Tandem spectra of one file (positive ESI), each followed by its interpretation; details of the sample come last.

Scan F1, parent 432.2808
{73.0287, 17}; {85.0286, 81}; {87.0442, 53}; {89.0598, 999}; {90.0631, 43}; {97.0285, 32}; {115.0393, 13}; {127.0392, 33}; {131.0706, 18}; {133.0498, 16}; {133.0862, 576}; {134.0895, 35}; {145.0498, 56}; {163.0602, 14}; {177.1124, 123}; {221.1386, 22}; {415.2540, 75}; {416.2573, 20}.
[M+NH4]+ of C18H38O10, probably Nonaethylene glycol, OCCOCCOCCOCCOCCOCCOCCOCCOCCO. Likely class: Organooxygen compounds. Estimated probability 0.87. Retention time: 152 s.
Peak formulas, by exact mass: 85.0286 C4H5O2+ | 87.0442 C4H7O2+ | 89.0598 C4H9O2+ (*CCOCCO) | 133.0862 C6H13O3+ (*CCOCCOCCO) | 145.0498 C6H9O4+ | 177.1124 C8H17O4+ (*CCOCCOCCOCCO) | 415.2540 C18H39O10+
Possible structures for C18H38O10 [M+NH4]+ (probability): 87% Nonaethylene glycol, OCCOCCOCCOCCOCCOCCOCCOCCOCCO | 13% other

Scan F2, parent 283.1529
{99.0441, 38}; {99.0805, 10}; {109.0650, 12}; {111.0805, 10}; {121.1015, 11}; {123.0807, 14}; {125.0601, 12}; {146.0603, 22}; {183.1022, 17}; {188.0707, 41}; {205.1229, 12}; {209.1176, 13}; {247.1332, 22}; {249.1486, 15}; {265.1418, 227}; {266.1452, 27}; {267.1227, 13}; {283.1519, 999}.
Likely formula C13H24O5 ([M+Na]+, ion C13H24NaO5+). Estimated probability 0.80. Retention time: 144 s.
Peak formulas, by exact mass: 99.0441 C5H7O2+ | 99.0805 C6H11O+ | 109.0650 C7H9O+ | 111.0805 C7H11O+ | 121.1015 C9H13+ | 123.0807 C8H11O+ | 125.0601 C7H9O2+ | 183.1022 C10H15O3+ | 205.1229 C13H17O2+ | 209.1176 C12H17O3+ | 265.1418 C13H22NaO4+ | 283.1519 precursor

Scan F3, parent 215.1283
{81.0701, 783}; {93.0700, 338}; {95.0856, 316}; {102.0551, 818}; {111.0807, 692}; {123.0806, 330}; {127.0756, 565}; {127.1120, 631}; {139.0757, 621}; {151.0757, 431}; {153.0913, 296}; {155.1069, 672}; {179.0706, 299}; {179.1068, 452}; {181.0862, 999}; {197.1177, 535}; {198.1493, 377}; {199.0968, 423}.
Losses from the precursor: H2O to 197.1177, 2 H2O to 179.1068, C2H4O2 to 155.1069. By mass alone: 155.1069 C9H15O2+, 153.0913 C9H13O2+, 139.0757 C8H11O2+, 127.1120 C8H15O+, 127.0756 C7H11O2+, 123.0806 C8H11O+, 111.0807 C7H11O+, 95.0856 C7H11+, 93.0700 C7H9+, 81.0701 C6H9+. Retention time: 143 s.

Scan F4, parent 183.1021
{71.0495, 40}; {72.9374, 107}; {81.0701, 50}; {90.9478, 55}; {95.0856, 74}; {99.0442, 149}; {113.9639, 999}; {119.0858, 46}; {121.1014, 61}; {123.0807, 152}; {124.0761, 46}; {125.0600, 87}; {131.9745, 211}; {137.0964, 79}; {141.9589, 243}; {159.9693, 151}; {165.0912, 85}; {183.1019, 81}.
Ion formula C10H15O3+; adduct and structure open. May be an in-source fragment. Some main peaks are unassigned, so the spectrum may be mixed. Retention time: 152 s.

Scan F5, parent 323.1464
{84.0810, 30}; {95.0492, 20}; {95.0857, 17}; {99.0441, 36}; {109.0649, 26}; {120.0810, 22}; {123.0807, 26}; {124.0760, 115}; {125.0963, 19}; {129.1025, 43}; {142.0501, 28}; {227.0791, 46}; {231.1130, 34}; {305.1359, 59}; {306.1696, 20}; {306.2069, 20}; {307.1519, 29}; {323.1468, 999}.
Losses from the precursor: H2O to 305.1359. By mass alone: 142.0501 C6H8NO3+, 129.1025 C6H13N2O+, 125.0963 C8H13O+, 124.0760 C7H10NO+, 123.0807 C8H11O+, 120.0810 C8H10N+, 109.0649 C7H9O+, 99.0441 C5H7O2+, 95.0857 C7H11+, 95.0492 C6H7O+, 84.0810 C5H10N+. Retention time: 153 s.

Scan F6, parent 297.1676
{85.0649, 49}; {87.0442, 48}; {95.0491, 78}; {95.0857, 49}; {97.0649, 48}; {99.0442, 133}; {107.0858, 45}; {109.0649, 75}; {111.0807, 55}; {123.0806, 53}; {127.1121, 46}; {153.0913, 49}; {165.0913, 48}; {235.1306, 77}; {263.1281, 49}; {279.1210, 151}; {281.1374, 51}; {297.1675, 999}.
By mass alone: 127.1121 C8H15O+, 111.0807 C7H11O+, 107.0858 C8H11+, 99.0442 C5H7O2+, 97.0649 C6H9O+, 95.0857 C7H11+, 95.0491 C6H7O+, 87.0442 C4H7O2+, 85.0649 C5H9O+. Retention time: 153 s.

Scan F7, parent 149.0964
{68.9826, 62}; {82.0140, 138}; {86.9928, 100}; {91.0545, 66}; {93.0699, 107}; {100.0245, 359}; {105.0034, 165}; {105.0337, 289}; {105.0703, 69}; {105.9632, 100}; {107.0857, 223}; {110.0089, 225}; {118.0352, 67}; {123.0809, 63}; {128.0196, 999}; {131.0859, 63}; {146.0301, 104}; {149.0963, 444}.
Ion formula probably C10H13O+. Some main peaks are unassigned, so the spectrum may be mixed. Retention time: 146 s.

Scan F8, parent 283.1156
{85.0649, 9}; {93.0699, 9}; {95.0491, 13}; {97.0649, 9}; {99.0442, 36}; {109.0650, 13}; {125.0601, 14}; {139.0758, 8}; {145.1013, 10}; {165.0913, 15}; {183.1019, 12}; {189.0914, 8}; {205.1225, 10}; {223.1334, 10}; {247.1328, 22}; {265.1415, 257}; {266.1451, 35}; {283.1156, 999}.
Ion formula probably C12H20NaO6+. This ion alone may not settle the call. Retention time: 148 s.

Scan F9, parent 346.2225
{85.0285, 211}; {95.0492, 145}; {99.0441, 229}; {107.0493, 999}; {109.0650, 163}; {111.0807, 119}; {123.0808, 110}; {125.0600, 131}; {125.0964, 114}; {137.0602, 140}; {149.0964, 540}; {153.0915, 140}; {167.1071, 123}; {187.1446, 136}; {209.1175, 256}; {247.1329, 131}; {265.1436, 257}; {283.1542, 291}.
Ion formula probably C17H32NO6+. This scan alone may not settle the call. Estimated probability 0.77. Retention time: 153 s.
Peak formulas, by exact mass: 85.0285 C4H5O2+ | 95.0492 C6H7O+ | 99.0441 C5H7O2+ | 107.0493 C7H7O+ | 109.0650 C7H9O+ | 111.0807 C7H11O+ | 123.0808 C8H11O+ | 125.0600 C7H9O2+ | 125.0964 C8H13O+ | 137.0602 C8H9O2+ | 149.0964 C10H13O+ | 153.0915 C9H13O2+ | 167.1071 C10H15O2+ | 247.1329 C15H19O3+ | 265.1436 C15H21O4+ | 283.1542 C15H23O5+

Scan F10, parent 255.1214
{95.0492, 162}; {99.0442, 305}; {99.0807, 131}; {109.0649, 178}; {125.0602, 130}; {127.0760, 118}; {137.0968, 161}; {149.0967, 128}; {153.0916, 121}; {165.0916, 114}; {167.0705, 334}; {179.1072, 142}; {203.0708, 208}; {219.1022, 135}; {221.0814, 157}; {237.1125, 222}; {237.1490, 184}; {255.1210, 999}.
By mass alone: 165.0916 C10H13O2+, 153.0916 C9H13O2+, 149.0967 C10H13O+, 127.0760 C7H11O2+, 125.0602 C7H9O2+, 109.0649 C7H9O+, 99.0807 C6H11O+, 99.0442 C5H7O2+, 95.0492 C6H7O+. Retention time: 144 s.

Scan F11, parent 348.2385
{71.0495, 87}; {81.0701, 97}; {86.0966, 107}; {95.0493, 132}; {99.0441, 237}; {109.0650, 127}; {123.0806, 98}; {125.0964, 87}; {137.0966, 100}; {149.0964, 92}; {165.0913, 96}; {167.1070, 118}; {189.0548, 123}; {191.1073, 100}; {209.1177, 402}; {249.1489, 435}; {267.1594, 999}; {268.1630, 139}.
Ion formula probably C17H34NO6+. Estimated probability 0.53. Retention time: 143 s.
Peak formulas, by exact mass: 71.0495 C4H7O+ | 81.0701 C6H9+ | 95.0493 C6H7O+ | 99.0441 C5H7O2+ | 109.0650 C7H9O+ | 123.0806 C8H11O+ | 125.0964 C8H13O+ | 137.0966 C9H13O+ | 149.0964 C10H13O+ | 165.0913 C10H13O2+ | 167.1070 C10H15O2+ | 191.1073 C12H15O2+ | 249.1489 C15H21O3+ | 267.1594 C15H23O4+

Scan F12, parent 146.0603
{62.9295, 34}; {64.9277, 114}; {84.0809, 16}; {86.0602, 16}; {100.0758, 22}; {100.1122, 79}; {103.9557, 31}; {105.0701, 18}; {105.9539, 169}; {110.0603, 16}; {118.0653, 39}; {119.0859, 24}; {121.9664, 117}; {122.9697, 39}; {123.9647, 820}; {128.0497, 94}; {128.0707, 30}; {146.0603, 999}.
Ion formula probably C9H8NO+. Some main peaks are unassigned, so the spectrum may be mixed. Retention time: 150 s.

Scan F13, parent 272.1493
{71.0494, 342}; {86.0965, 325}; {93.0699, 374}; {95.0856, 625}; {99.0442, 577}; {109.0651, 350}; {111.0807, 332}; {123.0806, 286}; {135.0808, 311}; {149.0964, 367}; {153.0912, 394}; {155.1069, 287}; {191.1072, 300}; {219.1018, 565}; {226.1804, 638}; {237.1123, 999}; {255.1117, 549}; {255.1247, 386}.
Ion formula probably C13H22NO5+. Estimated probability 0.85. Retention time: 147 s.
Peak formulas, by exact mass: 71.0494 C4H7O+ | 93.0699 C7H9+ | 95.0856 C7H11+ | 99.0442 C5H7O2+ | 109.0651 C7H9O+ | 111.0807 C7H11O+ | 123.0806 C8H11O+ | 135.0808 C9H11O+ | 149.0964 C10H13O+ | 153.0912 C9H13O2+ | 155.1069 C9H15O2+ | 191.1072 C12H15O2+ | 219.1018 C13H15O3+ | 237.1123 C13H17O4+

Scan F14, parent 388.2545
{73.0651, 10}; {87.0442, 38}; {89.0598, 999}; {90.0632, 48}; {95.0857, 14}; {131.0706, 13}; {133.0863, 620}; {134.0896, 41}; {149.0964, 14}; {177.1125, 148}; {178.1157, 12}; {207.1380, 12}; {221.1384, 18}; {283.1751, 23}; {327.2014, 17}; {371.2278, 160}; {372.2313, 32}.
[M+NH4]+ of C16H34O9, probably Octaethylene glycol, OCCOCCOCCOCCOCCOCCOCCOCCO. Likely class: Organooxygen compounds. Estimated probability 0.90. Retention time: 146 s.
Peak formulas, by exact mass: 89.0598 C4H9O2+ (*CCOCCO) | 133.0863 C6H13O3+ (*CCOCCOCCO) | 177.1125 C8H17O4+ (*CCOCCOCCOCCO) | 371.2278 C16H35O9+
Possible structures for C16H34O9 [M+NH4]+ (probability): 90% Octaethylene glycol, OCCOCCOCCOCCOCCOCCOCCOCCO | 10% other

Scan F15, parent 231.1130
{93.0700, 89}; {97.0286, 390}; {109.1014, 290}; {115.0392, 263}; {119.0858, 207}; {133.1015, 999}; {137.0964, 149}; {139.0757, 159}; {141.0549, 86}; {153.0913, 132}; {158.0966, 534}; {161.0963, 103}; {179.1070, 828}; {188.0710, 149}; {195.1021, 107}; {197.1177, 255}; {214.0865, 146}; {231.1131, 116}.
Tentatively Tetrahydroharman-3-carboxylic acid, CC1NC(C(=O)O)Cc2c1[nH]c1ccccc21 (C13H14N2O2, [M+H]+). Likely class: Harmala alkaloids. Estimated probability 0.61. Retention time: 144 s.
Peak formulas, by exact mass: 93.0700 C7H9+ | 97.0286 C5H5O2+ | 119.0858 C9H11+ | 133.1015 C10H13+ | 137.0964 C9H13O+ | 139.0757 C8H11O2+ | 153.0913 C9H13O2+ | 158.0966 C11H12N+ | 161.0963 C11H13O+ | 188.0710 C11H10NO2+ | 214.0865 C13H12NO2+ | 231.1131 precursor
Possible structures for C13H14N2O2 [M+H]+ (probability): 61% Tetrahydroharman-3-carboxylic acid, CC1NC(C(=O)O)Cc2c1[nH]c1ccccc21 | 5% CC1c2c([nH]c3ccccc23)CNC1C(=O)O | 34% other

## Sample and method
Species: Homo sapiens
MS platform: Q Exactive
Study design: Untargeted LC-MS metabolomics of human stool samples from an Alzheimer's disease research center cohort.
Material: stool
Title: U19 Stanford ADRC Samples
Keywords: metabolomics, stool samples
